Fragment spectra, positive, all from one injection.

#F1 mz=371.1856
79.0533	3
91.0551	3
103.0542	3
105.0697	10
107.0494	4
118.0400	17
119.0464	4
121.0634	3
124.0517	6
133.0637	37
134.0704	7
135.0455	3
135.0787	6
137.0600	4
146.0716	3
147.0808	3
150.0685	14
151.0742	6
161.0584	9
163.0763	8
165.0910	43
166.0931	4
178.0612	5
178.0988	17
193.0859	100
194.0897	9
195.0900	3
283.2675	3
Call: Fragments with one fitting formula: 134.0704 C7H8N3+, 105.0697 C8H9+. It comes off at 7.1 min.

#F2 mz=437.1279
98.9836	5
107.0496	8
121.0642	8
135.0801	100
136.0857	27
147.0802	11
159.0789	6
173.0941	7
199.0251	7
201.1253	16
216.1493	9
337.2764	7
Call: Fragments with one fitting formula: 107.0496 C7H7O+. Ranked ion formulas (unconfirmed): C16H22N4NaO9+, score 0.12. It comes off at 7.3 min.

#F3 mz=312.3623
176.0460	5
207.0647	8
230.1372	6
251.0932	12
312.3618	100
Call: Ion formula probably C21H46N+. It comes off at 8.8 min.

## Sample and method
Source given for the study: food metagenome
Instrument: maXis
Preparation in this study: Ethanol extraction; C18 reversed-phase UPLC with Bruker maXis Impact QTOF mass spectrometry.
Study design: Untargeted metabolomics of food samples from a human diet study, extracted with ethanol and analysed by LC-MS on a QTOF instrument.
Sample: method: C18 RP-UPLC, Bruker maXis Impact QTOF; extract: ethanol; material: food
Dataset: ONR - Human Diet - QTOF
MassIVE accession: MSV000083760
